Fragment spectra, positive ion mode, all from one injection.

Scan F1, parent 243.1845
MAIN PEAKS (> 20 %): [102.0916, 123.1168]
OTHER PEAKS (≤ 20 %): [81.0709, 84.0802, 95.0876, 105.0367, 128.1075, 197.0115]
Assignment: By mass alone: 95.0876 C7H11+, 84.0802 C5H10N+, 81.0709 C6H9+. RT = 120 s

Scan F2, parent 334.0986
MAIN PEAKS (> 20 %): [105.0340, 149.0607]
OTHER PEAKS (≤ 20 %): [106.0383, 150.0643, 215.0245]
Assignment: No annotation. RT = 133 s

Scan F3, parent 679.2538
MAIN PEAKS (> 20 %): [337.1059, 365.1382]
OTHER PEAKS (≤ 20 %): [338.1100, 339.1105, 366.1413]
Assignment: Tentative formulas, best first: C40H39O10+, score 0.16. RT = 135 s

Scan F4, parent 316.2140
MAIN PEAKS (> 20 %): [102.0919 [C5H12NO+], 105.0340 [C7H5O+], 149.0608 [C9H9O2+]]
OTHER PEAKS (≤ 20 %): [81.0713, 84.0814, 106.0375, 115.0399, 123.1174 [C9H15+], 128.1067, 150.0646, 316.2142 [precursor]]
Assignment: Ion C16H30NO5+, likely [M+H]+ of C16H29NO5; structure open. This scan alone may not settle the call. (p = 0.78). RT = 144 s.
Ranked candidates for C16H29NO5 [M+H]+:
COC(=O)CCC(=O)OCCN1C(C)(C)CC(O)CC1(C)C: 9%
CC1(C)CC(OC(=O)CCCC(=O)O)CC(C)(C)N1CCO (in silico): 3%
none of these: 88%

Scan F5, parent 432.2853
MAIN PEAKS (> 20 %): [89.0603 [C4H9O2+], 133.0870 [C6H13O3+], 177.1142 [C8H17O4+], 301.0766]
OTHER PEAKS (≤ 20 %): [105.0350 [C7H5O+], 107.0732, 134.0903, 149.0601 [C9H9O2+], 157.0835, 175.0991, 235.1233, 299.0866, 327.2008 [C14H31O8+], 353.0584, 371.0715, 371.2295 [C16H35O9+], 381.0524, 399.0703, 415.2559 [C18H39O10+]]
Assignment: Likely Nonaethylene glycol, OCCOCCOCCOCCOCCOCCOCCOCCOCCO (C18H38O10, [M+NH4]+). (p = 0.84). RT = 161 s.
Ranked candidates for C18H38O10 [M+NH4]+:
Nonaethylene glycol, OCCOCCOCCOCCOCCOCCOCCOCCOCCO: 84%
none of these: 16%

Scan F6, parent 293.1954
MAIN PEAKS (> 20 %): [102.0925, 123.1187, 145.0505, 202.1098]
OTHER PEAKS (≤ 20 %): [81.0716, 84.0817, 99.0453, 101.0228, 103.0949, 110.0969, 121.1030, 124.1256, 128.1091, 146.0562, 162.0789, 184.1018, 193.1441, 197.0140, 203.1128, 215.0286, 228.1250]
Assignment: By mass alone: 128.1091 C7H14NO+, 123.1187 C9H15+, 84.0817 C5H10N+, 81.0716 C6H9+. RT = 162 s

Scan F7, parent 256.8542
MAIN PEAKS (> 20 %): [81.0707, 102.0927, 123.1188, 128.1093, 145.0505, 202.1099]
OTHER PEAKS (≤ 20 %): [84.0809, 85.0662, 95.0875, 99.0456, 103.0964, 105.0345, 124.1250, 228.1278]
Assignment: Not annotated. RT = 167 s

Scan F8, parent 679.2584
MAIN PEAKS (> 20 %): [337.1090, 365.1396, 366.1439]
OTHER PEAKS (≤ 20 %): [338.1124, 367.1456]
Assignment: Tentative formulas, best first: C33H43O15+, score 0.37. RT = 168 s

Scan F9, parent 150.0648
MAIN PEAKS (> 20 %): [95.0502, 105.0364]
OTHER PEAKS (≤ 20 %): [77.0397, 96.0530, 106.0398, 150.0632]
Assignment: Tentative composition C7H8N3O+. This scan alone may not settle the call. Some main peaks are unassigned, so the spectrum may be mixed. RT = 170 s

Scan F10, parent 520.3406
MAIN PEAKS (> 20 %): [89.0603 [C4H9O2+], 133.0876 [C6H13O3+], 177.1138 [C8H17O4+], 503.3101 [C22H47O12+]]
OTHER PEAKS (≤ 20 %): [84.0819, 87.0461 [C4H7O2+], 103.0406 [C4H7O3+], 129.1066, 134.0915, 149.0650, 178.1161, 337.1034]
Assignment: Likely undecaethylene glycol, OCCOCCOCCOCCOCCOCCOCCOCCOCCOCCOCCO (C22H46O12, [M+NH4]+). Class: Organooxygen compounds. (p = 0.82). RT = 193 s.
Ranked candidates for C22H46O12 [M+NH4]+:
undecaethylene glycol, OCCOCCOCCOCCOCCOCCOCCOCCOCCOCCOCCO: 82%
none of these: 18%

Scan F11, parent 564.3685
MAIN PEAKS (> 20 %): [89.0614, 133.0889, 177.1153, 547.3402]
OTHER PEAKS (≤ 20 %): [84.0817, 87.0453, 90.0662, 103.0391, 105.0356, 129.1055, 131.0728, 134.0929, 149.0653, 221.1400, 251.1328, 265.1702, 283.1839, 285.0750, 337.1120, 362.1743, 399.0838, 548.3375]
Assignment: Mass differences fit NH3 to 547.3402. By mass alone: 89.0614 C4H9O2+, 87.0453 C4H7O2+, 84.0817 C5H10N+. RT = 200 s

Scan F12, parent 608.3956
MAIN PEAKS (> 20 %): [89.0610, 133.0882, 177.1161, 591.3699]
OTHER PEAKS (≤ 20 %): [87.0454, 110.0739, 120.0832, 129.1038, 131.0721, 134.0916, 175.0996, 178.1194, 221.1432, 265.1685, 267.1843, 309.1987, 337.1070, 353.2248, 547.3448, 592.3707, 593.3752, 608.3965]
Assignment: Mass differences fit NH3 to 591.3699. By mass alone: 89.0610 C4H9O2+. RT = 203 s

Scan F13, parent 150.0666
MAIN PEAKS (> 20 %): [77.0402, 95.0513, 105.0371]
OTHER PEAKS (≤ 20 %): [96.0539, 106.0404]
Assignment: Ion C7H8N3O+, likely [M+H]+ of C7H7N3O; structure open. Some main peaks are unassigned, so the spectrum may be mixed. RT = 205 s

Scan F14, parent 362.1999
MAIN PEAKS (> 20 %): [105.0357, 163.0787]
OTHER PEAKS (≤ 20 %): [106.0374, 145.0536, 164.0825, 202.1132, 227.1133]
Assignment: Tentative composition C20H28NO5+. This ion alone may not settle the call. Some main peaks are unassigned, so the spectrum may be mixed. RT = 215 s

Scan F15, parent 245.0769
MAIN PEAKS (> 20 %): [139.0149, 149.0228, 229.0071]
OTHER PEAKS (≤ 20 %): [105.0317 [C5H6NaO+], 116.0120, 121.0240, 141.0112, 150.0236, 166.9776, 167.0313 [C6H8NaO4+], 169.0204, 175.0319, 178.9989, 183.0205, 184.9911, 185.0177, 187.0336, 196.0132, 203.0291, 213.0507 [C11H10NaO3+], 230.0121, 245.0783 [precursor]]
Assignment: Likely Diethyl phthalate, CCOC(=O)c1ccccc1C(=O)OCC (C12H14O4, [M+Na]+). (p = 0.73). RT = 311 s.
Ranked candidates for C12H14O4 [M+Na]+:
Diethyl phthalate, CCOC(=O)c1ccccc1C(=O)OCC: 73%
3,3-diethoxy-2-benzofuran-1-one, CCOC1(OCC)OC(=O)c2ccccc21: 9%
diethyl benzene-1,4-dicarboxylate, CCOC(=O)c1ccc(C(=O)OCC)cc1: 4%
diethyl (2E,6E)-octa-2,6-dien-4-ynedioate, CCOC(=O)C=CC#CC=CC(=O)OCC: 3%
none of these: 11%

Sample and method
Instrument: maXis
Sample: run type: blank; method: C18 RP-UPLC maXis Impact positive mode
